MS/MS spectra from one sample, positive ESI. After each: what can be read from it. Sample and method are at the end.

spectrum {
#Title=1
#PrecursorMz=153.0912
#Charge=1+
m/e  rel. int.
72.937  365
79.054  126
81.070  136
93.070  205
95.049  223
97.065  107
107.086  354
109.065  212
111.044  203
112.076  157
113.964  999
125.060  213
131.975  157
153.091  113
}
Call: Precursor loses C2H4 to 125.060, C3H6 to 111.044, CH2O2 to 107.086, C2H4O2 to 93.070. Assigned ions: 107.086 C8H11+, 95.049 C6H7O+. C9H13O2+; most likely C9H12O2 as [M+H]+. No structure assigned. Elutes at 1.2 min.

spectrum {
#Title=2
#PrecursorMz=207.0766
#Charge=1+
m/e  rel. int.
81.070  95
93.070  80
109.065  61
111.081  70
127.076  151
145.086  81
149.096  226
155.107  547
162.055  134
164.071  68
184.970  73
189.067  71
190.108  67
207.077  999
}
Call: Precursor loses H2O to 189.067, HNCO to 164.071, CH3NO to 162.055. Best ion formula, uncertain: C10H11N2O3+. This scan alone may not settle the call. Elutes at 1.4 min.

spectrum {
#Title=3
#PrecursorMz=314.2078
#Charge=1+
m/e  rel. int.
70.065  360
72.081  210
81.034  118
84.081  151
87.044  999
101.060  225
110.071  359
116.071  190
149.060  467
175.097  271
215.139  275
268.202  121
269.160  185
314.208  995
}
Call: Precursor loses CH2O2 to 268.202. Assigned ions: 149.060 C9H9O2+, 110.071 C5H8N3+, 87.044 C4H7O2+, 70.065 C4H8N+. C15H28N3O4+; most likely C15H27N3O4 as [M+H]+. No structure assigned. Elutes at 1.2 min.

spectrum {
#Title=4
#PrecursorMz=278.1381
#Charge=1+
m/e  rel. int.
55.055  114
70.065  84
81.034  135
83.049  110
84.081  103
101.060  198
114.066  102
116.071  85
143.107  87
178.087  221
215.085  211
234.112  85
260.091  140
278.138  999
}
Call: Peaks explained: 178.087 C10H12NO2+, 101.060 C5H9O2+, 84.081 C5H10N+, 83.049 C5H7O+, 81.034 C5H5O+, 55.055 C4H7+. Best ion formula, uncertain: C15H20NO4+. Elutes at 1.5 min.

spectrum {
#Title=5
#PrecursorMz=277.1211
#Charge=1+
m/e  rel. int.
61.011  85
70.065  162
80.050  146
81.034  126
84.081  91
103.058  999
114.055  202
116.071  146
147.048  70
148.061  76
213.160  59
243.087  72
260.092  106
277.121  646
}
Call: Candidate ion formulas, none certain: C11H21N2O4S+ 0.87. The first would be C11H20N2O4S as [M+H]+. If C11H21N2O4S+: fragment formulas: 116.071 C5H10NO2+, 114.055 C5H8NO2+, 103.058 C5H11S+, 70.065 C4H8N+. Elutes at 1.2 min.

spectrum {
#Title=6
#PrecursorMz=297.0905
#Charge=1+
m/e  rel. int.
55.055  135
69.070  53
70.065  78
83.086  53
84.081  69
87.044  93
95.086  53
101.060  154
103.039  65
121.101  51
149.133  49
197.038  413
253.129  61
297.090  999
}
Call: Fragments with one fitting formula: 101.060 C5H9O2+, 87.044 C4H7O2+, 84.081 C5H10N+, 70.065 C4H8N+, 55.055 C4H7+. Commonly read as 84.081 (lysine or pipecolate immonium), 70.065 (proline immonium), though other structures fit. Candidate ion formulas, none certain: C13H17N2O4S+ 0.69. The first would be C13H16N2O4S as [M+H]+. Elutes at 1.1 min.

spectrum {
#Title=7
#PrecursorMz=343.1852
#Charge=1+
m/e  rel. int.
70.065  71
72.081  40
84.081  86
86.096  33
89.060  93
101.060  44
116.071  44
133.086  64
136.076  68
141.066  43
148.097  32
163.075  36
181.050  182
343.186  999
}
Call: Fragments with one fitting formula: 136.076 C8H10NO+, 133.086 C6H13O3+, 89.060 C4H9O2+, 84.081 C5H10N+, 70.065 C4H8N+. Commonly read as 136.076 (tyrosine immonium), 133.086 (polyethylene glycol unit), 89.060 (polyethylene glycol unit), though other structures fit. Candidate ion formulas, none certain: C16H27N2O6+ 0.15. Elutes at 1.1 min.

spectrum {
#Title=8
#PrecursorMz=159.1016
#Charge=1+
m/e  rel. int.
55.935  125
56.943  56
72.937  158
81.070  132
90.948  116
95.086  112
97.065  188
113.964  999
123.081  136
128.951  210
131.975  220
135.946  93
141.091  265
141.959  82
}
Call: Precursor loses H2O to 141.091, 2 H2O to 123.081, CH2O2 + H2O to 95.086. Fragment formulas: 141.091 C8H13O2+, 123.081 C8H11O+, 97.065 C6H9O+, 81.070 C6H9+. C8H15O3+; most likely C8H14O3 as [M+H]+. No structure assigned. Much of the strong signal is not assigned to this ion. Elutes at 1.5 min.

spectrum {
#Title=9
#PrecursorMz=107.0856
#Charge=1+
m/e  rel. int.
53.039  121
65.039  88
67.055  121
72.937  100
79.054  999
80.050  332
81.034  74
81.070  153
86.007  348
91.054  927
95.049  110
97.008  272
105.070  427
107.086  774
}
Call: Precursor loses C2H4 to 79.054. The ion is C8H11+. This scan alone may not settle the call. Elutes at 1.1 min.

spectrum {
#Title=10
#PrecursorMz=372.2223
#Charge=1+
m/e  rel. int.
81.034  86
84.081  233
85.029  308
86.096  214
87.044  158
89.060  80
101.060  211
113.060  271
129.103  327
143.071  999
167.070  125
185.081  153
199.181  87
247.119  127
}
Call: Best ion formula, uncertain: C15H34NO9+. Elutes at 1.6 min.

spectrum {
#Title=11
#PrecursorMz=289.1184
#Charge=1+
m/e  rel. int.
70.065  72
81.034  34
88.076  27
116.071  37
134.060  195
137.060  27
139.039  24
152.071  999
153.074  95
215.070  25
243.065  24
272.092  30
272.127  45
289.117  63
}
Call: Best ion formula, uncertain: C15H17N2O4+. Elutes at 1.5 min.

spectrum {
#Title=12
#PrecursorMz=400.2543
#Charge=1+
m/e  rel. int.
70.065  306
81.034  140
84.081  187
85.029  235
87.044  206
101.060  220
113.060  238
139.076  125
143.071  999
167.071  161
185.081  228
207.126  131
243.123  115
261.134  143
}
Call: Best ion formula, uncertain: C17H38NO9+. Elutes at 1.4 min.

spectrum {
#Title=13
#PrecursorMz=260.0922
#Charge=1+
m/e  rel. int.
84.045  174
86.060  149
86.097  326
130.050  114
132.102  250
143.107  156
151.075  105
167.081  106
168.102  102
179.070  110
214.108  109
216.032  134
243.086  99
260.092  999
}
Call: Fragments with one fitting formula: 167.081 C8H11N2O2+, 86.060 C4H8NO+, 84.045 C4H6NO+. Commonly read as 84.045 (glutamate or glutamine fragment), though other structures fit. Candidate ion formulas, none certain: C14H14NO4+ 0.25. Elutes at 1.2 min.

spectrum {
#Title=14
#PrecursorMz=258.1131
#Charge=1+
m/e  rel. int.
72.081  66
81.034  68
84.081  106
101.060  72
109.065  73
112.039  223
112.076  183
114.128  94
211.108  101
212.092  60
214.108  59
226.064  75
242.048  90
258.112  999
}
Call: Best ion formula, uncertain: C15H16NO3+. This scan alone may not settle the call. Elutes at 1.2 min.

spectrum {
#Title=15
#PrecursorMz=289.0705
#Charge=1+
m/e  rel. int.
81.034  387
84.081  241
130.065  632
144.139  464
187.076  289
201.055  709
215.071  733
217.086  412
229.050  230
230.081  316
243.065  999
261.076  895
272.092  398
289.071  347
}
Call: Precursor loses CO to 261.076, CH2O2 to 243.065, C2H4O2 to 229.050, C2H2O3 to 215.071. Fragments with one fitting formula: 130.065 C9H8N+, 84.081 C5H10N+, 81.034 C5H5O+. Commonly read as 130.065 (indole methylene), 84.081 (lysine or pipecolate immonium), though other structures fit. Elutes at 1.4 min.

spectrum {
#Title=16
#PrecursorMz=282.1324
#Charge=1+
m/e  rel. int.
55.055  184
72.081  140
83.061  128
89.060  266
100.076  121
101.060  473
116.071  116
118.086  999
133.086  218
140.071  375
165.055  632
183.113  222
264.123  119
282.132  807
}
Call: Precursor loses H2O to 264.123. Fragments with one fitting formula: 140.071 C7H10NO2+, 133.086 C6H13O3+, 118.086 C5H12NO2+, 101.060 C5H9O2+, 89.060 C4H9O2+. Commonly read as 133.086 (polyethylene glycol unit), 89.060 (polyethylene glycol unit), though other structures fit. Elutes at 1.4 min.

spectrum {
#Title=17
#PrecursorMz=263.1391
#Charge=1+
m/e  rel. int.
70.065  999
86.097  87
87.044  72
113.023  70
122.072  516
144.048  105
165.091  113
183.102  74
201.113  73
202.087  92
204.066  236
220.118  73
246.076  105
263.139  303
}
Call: Precursor loses C3H9N to 204.066. C14H19N2O3+; most likely C14H18N2O3 as [M+H]+. No structure assigned. Elutes at 1.5 min.
Structure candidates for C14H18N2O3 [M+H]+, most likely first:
  Prolylyphenylalanine, O=C(O)C(Cc1ccccc1)NC(=O)C1CCCN1 0.10
  other 0.90

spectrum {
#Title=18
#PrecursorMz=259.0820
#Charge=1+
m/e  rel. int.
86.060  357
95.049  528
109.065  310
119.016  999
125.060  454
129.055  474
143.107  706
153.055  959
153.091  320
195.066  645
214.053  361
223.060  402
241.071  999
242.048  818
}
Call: Precursor loses H2O to 241.071, 2 H2O to 223.060, CH2O2 + H2O to 195.066. Fragments with one fitting formula: 153.055 C8H9O3+, 129.055 C6H9O3+, 125.060 C7H9O2+, 95.049 C6H7O+, 86.060 C4H8NO+. Elutes at 1.4 min.

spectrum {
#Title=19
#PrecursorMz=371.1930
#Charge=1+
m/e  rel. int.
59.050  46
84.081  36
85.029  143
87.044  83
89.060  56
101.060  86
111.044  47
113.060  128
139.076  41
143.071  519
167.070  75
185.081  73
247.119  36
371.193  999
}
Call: Best ion formula, uncertain: C16H27N4O6+. This ion alone may not settle the call. Elutes at 1.5 min.

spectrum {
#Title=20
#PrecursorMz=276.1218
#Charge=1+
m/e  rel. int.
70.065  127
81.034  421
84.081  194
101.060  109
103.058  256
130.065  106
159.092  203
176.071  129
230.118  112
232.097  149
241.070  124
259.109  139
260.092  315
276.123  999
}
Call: Best ion formula, uncertain: C15H18NO4+. This scan alone may not settle the call. Elutes at 1.3 min.

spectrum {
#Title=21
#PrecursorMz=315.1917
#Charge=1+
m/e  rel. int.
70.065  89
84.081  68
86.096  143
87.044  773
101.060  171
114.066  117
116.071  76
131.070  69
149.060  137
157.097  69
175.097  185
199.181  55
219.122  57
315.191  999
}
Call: Best ion formula, uncertain: C15H27N2O5+. This ion alone may not settle the call. Elutes at 1.4 min.

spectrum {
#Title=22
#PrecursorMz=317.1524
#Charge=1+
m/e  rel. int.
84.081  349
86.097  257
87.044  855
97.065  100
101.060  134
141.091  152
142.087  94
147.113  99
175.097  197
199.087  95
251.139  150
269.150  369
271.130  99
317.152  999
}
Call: Precursor loses CH4S to 269.150. Fragments with one fitting formula: 141.091 C8H13O2+, 101.060 C5H9O2+, 87.044 C4H7O2+, 86.097 C5H12N+, 84.081 C5H10N+. Commonly read as 86.097 (leucine or isoleucine immonium), 84.081 (lysine or pipecolate immonium), though other structures fit. Candidate ion formulas, none certain: C14H25N2O4S+ 0.86. The first would be C14H24N2O4S as [M+H]+. Elutes at 1.2 min.

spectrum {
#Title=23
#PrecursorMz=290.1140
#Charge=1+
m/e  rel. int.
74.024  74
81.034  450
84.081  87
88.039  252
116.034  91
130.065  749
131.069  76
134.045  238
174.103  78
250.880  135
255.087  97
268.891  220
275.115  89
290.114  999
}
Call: Fragment formulas: 134.045 C4H8NO4+, 130.065 C9H8N+, 88.039 C3H6NO2+, 81.034 C5H5O+. Best ion formula, uncertain: C14H16N3O4+. Elutes at 1.2 min.

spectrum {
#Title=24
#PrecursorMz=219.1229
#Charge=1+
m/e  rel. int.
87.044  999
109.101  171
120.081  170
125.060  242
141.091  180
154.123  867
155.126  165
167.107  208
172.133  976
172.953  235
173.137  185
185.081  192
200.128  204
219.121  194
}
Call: Fragments with one fitting formula: 154.123 C9H16NO+, 141.091 C8H13O2+, 120.081 C8H10N+, 109.101 C8H13+, 87.044 C4H7O2+. Commonly read as 120.081 (phenylalanine immonium), though other structures fit. Elutes at 1.3 min.

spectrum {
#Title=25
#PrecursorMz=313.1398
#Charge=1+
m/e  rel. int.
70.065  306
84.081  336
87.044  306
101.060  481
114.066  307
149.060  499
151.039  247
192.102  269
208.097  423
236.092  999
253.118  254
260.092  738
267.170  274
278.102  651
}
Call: Precursor loses H2O + NH3 to 278.102, C2H4O2 to 253.118. Assigned ions: 278.102 C14H16NO5+, 260.092 C14H14NO4+, 236.092 C12H14NO4+, 149.060 C9H9O2+. C14H21N2O6+; most likely C14H17NO6 as [M+NH4]+. No structure assigned. Elutes at 1.4 min.

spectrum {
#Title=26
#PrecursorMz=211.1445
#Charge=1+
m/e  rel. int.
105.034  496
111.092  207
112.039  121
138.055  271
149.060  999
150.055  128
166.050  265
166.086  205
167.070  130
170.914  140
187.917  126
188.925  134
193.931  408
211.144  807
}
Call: Precursor loses C2H7N to 166.086. C11H19N2O2+; most likely C11H15NO2 as [M+NH4]+. No structure assigned. Much of the strong signal is not assigned to this ion. Elutes at 1.2 min.

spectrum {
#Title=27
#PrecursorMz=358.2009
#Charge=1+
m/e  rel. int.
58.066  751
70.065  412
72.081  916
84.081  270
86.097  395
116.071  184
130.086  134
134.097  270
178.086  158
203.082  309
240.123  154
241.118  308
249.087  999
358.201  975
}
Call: Fragments with one fitting formula: 86.097 C5H12N+, 84.081 C5H10N+, 72.081 C4H10N+, 70.065 C4H8N+, 58.066 C3H8N+. Commonly read as 86.097 (leucine or isoleucine immonium), 84.081 (lysine or pipecolate immonium), 70.065 (proline immonium), though other structures fit. Elutes at 1.3 min.

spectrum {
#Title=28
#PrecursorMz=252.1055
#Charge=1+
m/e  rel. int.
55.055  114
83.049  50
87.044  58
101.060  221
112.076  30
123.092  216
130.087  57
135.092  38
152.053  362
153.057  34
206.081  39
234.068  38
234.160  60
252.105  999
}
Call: Fragments with one fitting formula: 112.076 C6H10NO+, 101.060 C5H9O2+, 87.044 C4H7O2+, 83.049 C5H7O+, 55.055 C4H7+. Elutes at 1.4 min.

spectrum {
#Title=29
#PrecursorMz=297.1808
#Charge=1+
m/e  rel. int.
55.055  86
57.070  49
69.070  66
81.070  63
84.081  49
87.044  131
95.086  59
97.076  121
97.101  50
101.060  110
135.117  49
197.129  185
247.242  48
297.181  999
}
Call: Best ion formula, uncertain: C15H25N2O4+. This scan alone may not settle the call. Elutes at 1.5 min.

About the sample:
Source: Homo sapiens
Mass spectrometer: Q Exactive
Study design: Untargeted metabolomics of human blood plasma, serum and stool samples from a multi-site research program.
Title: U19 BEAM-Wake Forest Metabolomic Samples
Tags: Serum, Plasma, Fecal
Repository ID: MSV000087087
